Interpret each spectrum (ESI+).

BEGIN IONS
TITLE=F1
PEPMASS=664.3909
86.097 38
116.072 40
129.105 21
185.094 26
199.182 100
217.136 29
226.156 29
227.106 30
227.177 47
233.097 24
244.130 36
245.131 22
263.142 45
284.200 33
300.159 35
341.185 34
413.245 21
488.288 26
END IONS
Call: Fragments with one fitting formula: 116.072 C5H10NO2+, 86.097 C5H12N+. Commonly read as 86.097 (leucine or isoleucine immonium), though other structures fit. No confident formula. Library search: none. tR 3.6 min.

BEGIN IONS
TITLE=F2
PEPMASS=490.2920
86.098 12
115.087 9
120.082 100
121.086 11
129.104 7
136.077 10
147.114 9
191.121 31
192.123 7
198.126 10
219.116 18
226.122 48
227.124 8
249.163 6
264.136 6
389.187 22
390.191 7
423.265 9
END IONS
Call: Fragments with one fitting formula: 115.087 C5H11N2O+, 86.098 C5H12N+. No confident formula. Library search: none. tR 3.7 min.

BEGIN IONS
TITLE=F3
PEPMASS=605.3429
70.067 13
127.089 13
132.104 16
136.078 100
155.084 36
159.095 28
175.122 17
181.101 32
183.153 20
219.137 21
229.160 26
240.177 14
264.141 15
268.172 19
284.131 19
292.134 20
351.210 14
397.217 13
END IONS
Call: Fragments with one fitting formula: 127.089 C6H11N2O+. No confident formula. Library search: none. tR 3.7 min.

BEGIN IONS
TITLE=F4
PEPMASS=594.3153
70.068 17
104.056 11
120.084 15
129.105 29
136.079 21
166.090 12
169.138 26
173.096 21 C12H13O+
181.101 10 C14H13+
197.133 12 C15H17+
201.091 24 C13H13O2+
217.138 17
226.161 44 C16H20N+
263.145 100 C19H19O+
264.148 19
266.168 10 C17H20N3+
314.123 12
326.179 10
END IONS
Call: Ion C28H44N5O9+, likely [M+H]+ of C28H43N5O9; structure open. This scan alone may not settle the call. Estimated probability 0.92. tR 3.7 min.

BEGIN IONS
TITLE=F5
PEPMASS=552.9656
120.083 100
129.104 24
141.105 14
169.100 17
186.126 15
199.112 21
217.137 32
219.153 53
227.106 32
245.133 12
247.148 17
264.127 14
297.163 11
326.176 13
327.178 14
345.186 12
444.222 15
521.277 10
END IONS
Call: No confident formula. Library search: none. tR 3.8 min.

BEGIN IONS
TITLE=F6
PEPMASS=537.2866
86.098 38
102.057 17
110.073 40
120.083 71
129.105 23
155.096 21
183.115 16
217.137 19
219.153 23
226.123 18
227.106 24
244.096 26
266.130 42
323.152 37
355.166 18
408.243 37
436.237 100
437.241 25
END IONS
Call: Mass differences fit C5H7NO3 to 408.243. Fragments with one fitting formula: 102.057 C4H8NO2+, 86.098 C5H12N+. Commonly read as 86.098 (leucine or isoleucine immonium), though other structures fit. No confident formula. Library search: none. tR 3.8 min.

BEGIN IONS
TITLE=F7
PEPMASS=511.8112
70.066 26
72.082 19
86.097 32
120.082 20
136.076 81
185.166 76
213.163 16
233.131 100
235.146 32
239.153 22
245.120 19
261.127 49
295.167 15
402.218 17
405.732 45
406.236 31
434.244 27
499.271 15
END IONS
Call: Fragments with one fitting formula: 86.097 C5H12N+, 72.082 C4H10N+, 70.066 C4H8N+. Commonly read as 86.097 (leucine or isoleucine immonium), 70.066 (proline immonium), though other structures fit. No confident formula. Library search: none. tR 3.8 min.

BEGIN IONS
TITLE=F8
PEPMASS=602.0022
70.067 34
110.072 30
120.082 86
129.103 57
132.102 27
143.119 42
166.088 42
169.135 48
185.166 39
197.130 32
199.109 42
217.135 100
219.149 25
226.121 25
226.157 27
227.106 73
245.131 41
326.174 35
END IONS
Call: Fragments with one fitting formula: 70.067 C4H8N+. Commonly read as 70.067 (proline immonium), though other structures fit. No confident formula. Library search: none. tR 3.8 min.

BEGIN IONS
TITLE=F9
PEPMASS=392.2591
86.098 15 C5H12N+
103.055 3
120.082 100
121.085 10
233.167 17 C14H21N2O+
234.170 3
245.189 4
END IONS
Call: Tentatively Phe-Ile-Leu, CCC(C)C(NC(=O)C(N)Cc1ccccc1)C(=O)NC(CC(C)C)C(=O)O or a related isomer (C21H33N3O4, [M+H]+). Estimated probability 0.52. tR 3.8 min.

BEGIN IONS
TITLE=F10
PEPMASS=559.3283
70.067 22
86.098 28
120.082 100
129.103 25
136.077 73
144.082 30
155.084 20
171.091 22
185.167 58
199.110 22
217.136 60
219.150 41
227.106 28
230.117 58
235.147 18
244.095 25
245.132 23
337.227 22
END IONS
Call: Fragments with one fitting formula: 86.098 C5H12N+, 70.067 C4H8N+. Commonly read as 86.098 (leucine or isoleucine immonium), 70.067 (proline immonium), though other structures fit. No confident formula. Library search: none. tR 3.8 min.

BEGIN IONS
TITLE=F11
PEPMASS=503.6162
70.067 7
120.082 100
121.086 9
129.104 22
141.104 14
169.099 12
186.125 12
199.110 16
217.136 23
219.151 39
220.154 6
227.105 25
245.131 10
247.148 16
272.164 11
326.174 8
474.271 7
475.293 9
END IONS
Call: Fragments with one fitting formula: 141.104 C7H13N2O+, 70.067 C4H8N+. No confident formula. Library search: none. tR 3.9 min.

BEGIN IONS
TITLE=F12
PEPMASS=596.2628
126.023 13 C2H8NO3S+
159.118 3
199.150 5
208.066 11 C7H14NO4S+
209.135 5
213.167 6 C13H25S+
227.146 12
227.183 6 C14H27S+
241.199 4 C15H29S+
319.246 15
320.250 4
337.257 47
338.261 14
352.162 3
462.273 100
463.277 35
464.273 8 C22H42NO7S+
480.284 8
END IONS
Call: Best ion formula, uncertain: C26H46NO10S2+. Another ion of the same compound would help confirm this. Estimated probability 0.73. tR 3.9 min.

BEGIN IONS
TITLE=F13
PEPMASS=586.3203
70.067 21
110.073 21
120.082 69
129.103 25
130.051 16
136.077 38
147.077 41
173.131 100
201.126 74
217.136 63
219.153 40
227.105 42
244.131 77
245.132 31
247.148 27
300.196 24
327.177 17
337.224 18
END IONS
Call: Fragments with one fitting formula: 70.067 C4H8N+. Commonly read as 70.067 (proline immonium), though other structures fit. No confident formula. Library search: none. tR 3.9 min.

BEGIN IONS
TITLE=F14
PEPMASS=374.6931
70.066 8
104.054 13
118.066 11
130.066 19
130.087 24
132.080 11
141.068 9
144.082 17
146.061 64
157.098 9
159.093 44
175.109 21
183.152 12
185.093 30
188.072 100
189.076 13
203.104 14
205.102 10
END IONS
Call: Fragments with one fitting formula: 70.066 C4H8N+. No confident formula. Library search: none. tR 3.9 min.

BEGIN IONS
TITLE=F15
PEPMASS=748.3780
104.054 8 C4H10NS+
183.151 51 C10H19N2O+
185.094 15 C8H13N2O3+
203.105 13
205.099 12
211.146 53
212.150 7
314.121 6
316.136 14
318.185 23
319.188 6
342.188 10
415.239 100
416.241 27
431.200 9
544.287 6
546.281 16
748.380 8
END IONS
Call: Ion C35H54N7O9S+, likely [M+H]+ of C35H53N7O9S; structure open. This scan alone may not settle the call. Estimated probability 0.78. tR 3.9 min.
Chance of each structure for C35H53N7O9S [M+H]+: CSCCC(NC(=O)C(NC(=O)C(N)C(C)O)C(C)O)C(=O)N1CCCC1C(=O)NC(CC(C)C)C(=O)NC(Cc1c[nH]c2ccccc12)C(=O)O: 0.40 | CCC(C)C(NC(=O)C1CCCN1C(=O)C(CCSC)NC(=O)C(NC(=O)C(N)C(C)O)C(C)O)C(=O)NC(Cc1c[nH]c2ccccc12)C(=O)O (in silico): 0.04 | other: 0.56

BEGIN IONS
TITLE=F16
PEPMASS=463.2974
86.098 24 C5H12N+
120.082 100
121.086 10
132.104 5
191.120 83 C11H15N2O+
192.123 14
199.183 2
219.115 35
220.119 4
233.167 10 C14H21N2O+
245.189 20
246.193 3
261.160 4
332.201 2
337.258 2
END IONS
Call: Ion C24H39N4O5+, likely [M+H]+ of C24H38N4O5; structure open. Likely class: Polypeptides. This scan alone may not settle the call. Estimated probability 0.84. tR 3.9 min.
Chance of each structure for C24H38N4O5 [M+H]+: CC(C)CC(NC(=O)C(CC(C)C)NC(=O)C(Cc1ccccc1)NC(=O)C(C)N)C(=O)O (in silico): 0.07 | CCC(C)C(NC(=O)C(CC(C)C)NC(=O)C(Cc1ccccc1)NC(=O)C(C)N)C(=O)O (in silico): 0.03 | other: 0.90

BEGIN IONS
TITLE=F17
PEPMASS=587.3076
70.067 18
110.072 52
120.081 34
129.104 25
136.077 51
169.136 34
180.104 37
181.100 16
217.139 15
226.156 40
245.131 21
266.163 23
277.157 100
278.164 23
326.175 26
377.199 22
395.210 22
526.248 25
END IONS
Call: Fragments with one fitting formula: 169.136 C9H17N2O+, 70.067 C4H8N+. Commonly read as 70.067 (proline immonium), though other structures fit. No confident formula. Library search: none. tR 4.0 min.

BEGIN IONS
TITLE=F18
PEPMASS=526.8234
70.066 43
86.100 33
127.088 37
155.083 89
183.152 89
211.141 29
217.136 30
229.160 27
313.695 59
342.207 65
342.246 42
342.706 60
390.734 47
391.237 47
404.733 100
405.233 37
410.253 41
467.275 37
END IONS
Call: Fragments with one fitting formula: 70.066 C4H8N+. Commonly read as 70.066 (proline immonium), though other structures fit. No confident formula. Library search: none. tR 4.0 min.

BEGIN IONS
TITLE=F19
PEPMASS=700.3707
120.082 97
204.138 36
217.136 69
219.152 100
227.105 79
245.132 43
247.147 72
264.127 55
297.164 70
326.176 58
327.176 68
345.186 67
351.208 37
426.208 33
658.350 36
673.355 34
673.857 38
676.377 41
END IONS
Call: Mass differences fit HCN to 673.355. Ranked ion formulas (unconfirmed): C42H49F3N3O3+ 0.83. The first would be C42H48F3N3O3 as [M+H]+. If C42H49F3N3O3+: assigned ions: 673.355 C41H48F3N2O3+, 658.350 C41H47F3NO3+. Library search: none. tR 4.0 min.

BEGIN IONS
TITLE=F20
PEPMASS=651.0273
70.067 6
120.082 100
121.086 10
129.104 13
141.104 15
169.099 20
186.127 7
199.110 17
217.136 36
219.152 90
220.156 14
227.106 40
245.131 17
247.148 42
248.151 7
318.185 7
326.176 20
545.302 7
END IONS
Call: Fragments with one fitting formula: 141.104 C7H13N2O+, 70.067 C4H8N+. No confident formula. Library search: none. tR 4.1 min.

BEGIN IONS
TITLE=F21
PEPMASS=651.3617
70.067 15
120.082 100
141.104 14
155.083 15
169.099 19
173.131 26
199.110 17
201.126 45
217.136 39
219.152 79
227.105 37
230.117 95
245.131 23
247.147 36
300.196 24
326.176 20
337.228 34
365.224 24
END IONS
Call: Fragments with one fitting formula: 141.104 C7H13N2O+, 70.067 C4H8N+. No confident formula. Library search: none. tR 4.1 min.

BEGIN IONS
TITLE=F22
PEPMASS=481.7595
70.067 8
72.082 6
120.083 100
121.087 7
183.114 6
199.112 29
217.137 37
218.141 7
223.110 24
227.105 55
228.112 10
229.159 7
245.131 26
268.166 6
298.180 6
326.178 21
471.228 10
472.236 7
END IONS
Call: Fragments with one fitting formula: 72.082 C4H10N+, 70.067 C4H8N+. No confident formula. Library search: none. tR 4.1 min.

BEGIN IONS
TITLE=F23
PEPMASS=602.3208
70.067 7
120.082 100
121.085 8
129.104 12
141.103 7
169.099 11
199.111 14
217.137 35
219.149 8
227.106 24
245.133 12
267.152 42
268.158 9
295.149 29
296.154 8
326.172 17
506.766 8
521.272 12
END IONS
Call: Fragments with one fitting formula: 70.067 C4H8N+. No confident formula. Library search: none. tR 4.1 min.

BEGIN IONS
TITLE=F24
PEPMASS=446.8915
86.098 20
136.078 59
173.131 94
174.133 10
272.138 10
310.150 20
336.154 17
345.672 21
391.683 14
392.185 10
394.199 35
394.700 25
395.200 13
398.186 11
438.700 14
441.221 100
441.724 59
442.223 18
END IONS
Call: Fragments with one fitting formula: 86.098 C5H12N+. Commonly read as 86.098 (leucine or isoleucine immonium), though other structures fit. No confident formula. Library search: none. tR 4.1 min.

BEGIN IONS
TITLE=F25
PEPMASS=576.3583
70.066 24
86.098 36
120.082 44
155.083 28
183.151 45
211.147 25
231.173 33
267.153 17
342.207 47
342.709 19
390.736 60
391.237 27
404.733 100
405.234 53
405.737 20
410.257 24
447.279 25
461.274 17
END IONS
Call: Fragments with one fitting formula: 86.098 C5H12N+, 70.066 C4H8N+. Commonly read as 86.098 (leucine or isoleucine immonium), 70.066 (proline immonium), though other structures fit. No confident formula. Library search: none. tR 4.1 min.

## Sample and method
Organism: Mus musculus
Mass spectrometer: impact
Study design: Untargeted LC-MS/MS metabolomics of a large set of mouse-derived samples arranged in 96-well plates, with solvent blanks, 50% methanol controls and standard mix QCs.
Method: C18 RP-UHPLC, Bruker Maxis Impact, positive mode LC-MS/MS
